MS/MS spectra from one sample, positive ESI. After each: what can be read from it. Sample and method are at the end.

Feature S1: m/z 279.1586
++++, >50%: 149.0229 [C8H5O3+]
+++, 15-50%: 65.9359; 70.9143; 84.9248; 139.9155; 167.0335 [C8H7O4+]; 181.1599; 205.0850 [C12H13O3+ (loss of C4H10O)]; 219.1012 [C13H15O3+ (loss of C3H8O)]; 261.1105; 261.1490; 279.1594 [C16H23O4+ (precursor)]
Annotation: C16H23O4+; most likely C16H22O4 as [M+H]+. No structure assigned. Class: Benzene and substituted derivatives. tR 3 s.
Ranked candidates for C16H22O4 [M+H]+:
  Dibutyl phthalate, CCCCOC(=O)c1ccccc1C(=O)OCCCC, p=0.30
  Diisobutyl phthalate, CC(C)COC(=O)c1ccccc1C(=O)OCC(C)C, p=0.05
  Octyl hydrogen phthalate, CCCCCCCCOC(=O)c1ccccc1C(=O)O, p=0.04
  none of these, p=0.61

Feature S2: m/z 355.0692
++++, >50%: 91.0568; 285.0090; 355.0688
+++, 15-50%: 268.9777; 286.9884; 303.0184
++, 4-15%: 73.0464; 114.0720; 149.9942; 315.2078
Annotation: Reads as siloxane background ion. This scan alone may not settle the call. tR 5 s.

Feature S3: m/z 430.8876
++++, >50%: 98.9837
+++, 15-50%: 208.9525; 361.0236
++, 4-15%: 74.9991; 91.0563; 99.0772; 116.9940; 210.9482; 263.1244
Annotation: Reads as inorganic or metal-containing ion. tR 10 s.

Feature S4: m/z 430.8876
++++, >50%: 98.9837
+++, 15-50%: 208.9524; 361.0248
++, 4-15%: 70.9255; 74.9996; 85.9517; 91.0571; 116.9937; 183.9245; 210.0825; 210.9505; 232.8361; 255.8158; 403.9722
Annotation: Reads as inorganic or metal-containing ion. tR 11 s.

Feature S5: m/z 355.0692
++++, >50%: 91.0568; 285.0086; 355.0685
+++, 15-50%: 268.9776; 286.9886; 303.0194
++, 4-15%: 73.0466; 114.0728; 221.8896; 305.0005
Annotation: Reads as siloxane background ion. This scan alone may not settle the call. tR 17 s.

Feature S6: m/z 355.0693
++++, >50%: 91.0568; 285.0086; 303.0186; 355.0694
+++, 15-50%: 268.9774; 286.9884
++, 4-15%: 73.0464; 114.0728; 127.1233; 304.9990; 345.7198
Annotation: Reads as siloxane background ion. This scan alone may not settle the call. tR 18 s.

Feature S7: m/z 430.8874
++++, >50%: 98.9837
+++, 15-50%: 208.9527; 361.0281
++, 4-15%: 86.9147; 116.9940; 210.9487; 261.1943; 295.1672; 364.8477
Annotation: Reads as inorganic or metal-containing ion. tR 24 s.

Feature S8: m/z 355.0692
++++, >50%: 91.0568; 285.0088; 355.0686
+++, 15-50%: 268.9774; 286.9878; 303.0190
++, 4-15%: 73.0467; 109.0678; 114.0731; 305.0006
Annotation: Reads as siloxane background ion. This scan alone may not settle the call. tR 30 s.

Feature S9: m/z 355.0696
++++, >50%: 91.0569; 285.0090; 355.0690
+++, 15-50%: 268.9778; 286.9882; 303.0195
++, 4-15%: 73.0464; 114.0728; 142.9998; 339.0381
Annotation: Reads as siloxane background ion. This scan alone may not settle the call. tR 31 s.

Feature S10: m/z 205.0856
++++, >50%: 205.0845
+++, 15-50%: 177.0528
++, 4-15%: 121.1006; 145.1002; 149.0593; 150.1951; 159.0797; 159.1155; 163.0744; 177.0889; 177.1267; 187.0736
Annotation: Composition C12H13O3+; not identified further. This scan alone may not settle the call. tR 32 s.

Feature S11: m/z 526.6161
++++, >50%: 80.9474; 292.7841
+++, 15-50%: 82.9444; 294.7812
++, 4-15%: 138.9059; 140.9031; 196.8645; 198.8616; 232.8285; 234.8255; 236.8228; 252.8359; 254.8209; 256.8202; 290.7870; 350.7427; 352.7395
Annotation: Reads as inorganic or metal-containing ion. tR 37 s.

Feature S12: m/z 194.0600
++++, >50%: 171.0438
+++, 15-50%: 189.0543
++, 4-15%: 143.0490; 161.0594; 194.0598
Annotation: Reads as calcium adduct ion (CaC7H12N3O+). tR 40 s.

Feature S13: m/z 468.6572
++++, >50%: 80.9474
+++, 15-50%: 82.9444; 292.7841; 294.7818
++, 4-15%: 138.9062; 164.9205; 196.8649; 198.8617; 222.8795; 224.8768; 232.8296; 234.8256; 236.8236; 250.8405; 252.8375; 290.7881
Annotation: Reads as inorganic or metal-containing ion. tR 41 s.

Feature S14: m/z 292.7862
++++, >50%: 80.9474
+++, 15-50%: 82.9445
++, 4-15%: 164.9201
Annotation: Reads as inorganic or metal-containing ion. tR 42 s.

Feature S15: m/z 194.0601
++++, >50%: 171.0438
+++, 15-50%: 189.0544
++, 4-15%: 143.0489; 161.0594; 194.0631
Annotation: Reads as calcium adduct ion (CaC7H12N3O+). tR 51 s.

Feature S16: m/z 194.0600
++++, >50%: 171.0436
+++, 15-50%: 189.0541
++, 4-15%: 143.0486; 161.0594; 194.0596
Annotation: Reads as calcium adduct ion (CaC7H12N3O+). tR 55 s.

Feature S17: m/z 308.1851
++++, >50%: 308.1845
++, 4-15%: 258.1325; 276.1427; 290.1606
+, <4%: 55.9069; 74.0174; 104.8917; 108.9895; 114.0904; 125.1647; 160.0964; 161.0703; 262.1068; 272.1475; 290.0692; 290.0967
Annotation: Reads as metal adduct ion. This scan alone may not settle the call. tR 57 s.

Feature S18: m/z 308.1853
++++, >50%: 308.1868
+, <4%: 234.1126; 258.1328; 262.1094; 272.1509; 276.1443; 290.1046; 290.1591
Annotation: Reads as metal adduct ion. This scan alone may not settle the call. tR 59 s.

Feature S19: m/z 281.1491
++++, >50%: 281.1490 [C14H21N2O4+ (precursor)]
++, 4-15%: 263.1387 [C14H19N2O3+ (loss of H2O)]
+, <4%: 152.0229; 164.9201; 235.1079; 237.1227 [C12H17N2O3+ (loss of C2H4O)]; 245.1292; 246.0767; 253.1205; 263.1030; 264.1241
Annotation: Tentative composition C14H21N2O4+. This spectrum alone may not be enough to confirm it. tR 62 s.

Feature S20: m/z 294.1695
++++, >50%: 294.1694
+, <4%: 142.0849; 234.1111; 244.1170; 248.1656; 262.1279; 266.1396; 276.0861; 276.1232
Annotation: Reads as metal adduct ion. This scan alone may not settle the call. tR 63 s.

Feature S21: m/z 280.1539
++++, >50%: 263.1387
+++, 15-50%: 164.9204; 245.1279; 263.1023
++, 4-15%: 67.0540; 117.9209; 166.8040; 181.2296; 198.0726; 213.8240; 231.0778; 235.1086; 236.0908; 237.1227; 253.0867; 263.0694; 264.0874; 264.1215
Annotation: Reads as metal adduct ion. tR 65 s.

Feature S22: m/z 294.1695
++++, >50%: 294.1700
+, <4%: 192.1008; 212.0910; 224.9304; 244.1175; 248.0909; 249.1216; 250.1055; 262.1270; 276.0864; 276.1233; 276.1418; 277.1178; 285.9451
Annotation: Reads as metal adduct ion. This scan alone may not settle the call. tR 65 s.

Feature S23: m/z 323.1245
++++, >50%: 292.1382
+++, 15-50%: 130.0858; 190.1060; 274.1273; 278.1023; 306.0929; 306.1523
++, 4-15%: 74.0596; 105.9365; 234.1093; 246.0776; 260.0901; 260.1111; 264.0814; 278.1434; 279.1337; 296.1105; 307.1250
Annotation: Tentative composition C15H19N2O6+. This scan alone may not settle the call. Much of the strong signal is not assigned to this ion. tR 67 s.

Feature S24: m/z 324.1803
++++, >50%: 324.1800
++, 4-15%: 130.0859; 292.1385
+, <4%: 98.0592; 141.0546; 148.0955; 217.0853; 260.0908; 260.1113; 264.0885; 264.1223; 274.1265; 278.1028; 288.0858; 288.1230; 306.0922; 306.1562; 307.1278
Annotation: Tentative composition C17H26NO5+. This spectrum alone may not be enough to confirm it. tR 69 s.

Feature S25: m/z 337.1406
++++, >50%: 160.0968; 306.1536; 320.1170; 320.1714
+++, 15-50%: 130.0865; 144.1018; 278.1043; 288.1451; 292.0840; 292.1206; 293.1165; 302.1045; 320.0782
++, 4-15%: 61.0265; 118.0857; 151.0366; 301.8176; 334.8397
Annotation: Fragments with one fitting formula: 160.0968 C7H14NO3+, 144.1018 C7H14NO2+, 118.0857 C5H12NO2+. tR 74 s.

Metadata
Source given for the study: environmental samples
Instrument: Q Exactive
Material: deep seawater dissolved organic matter
Setting: Eastern Tropical North Pacific, deep water (>500 m)
Title: Refractory Dissolved Organic Matter Project - Lab
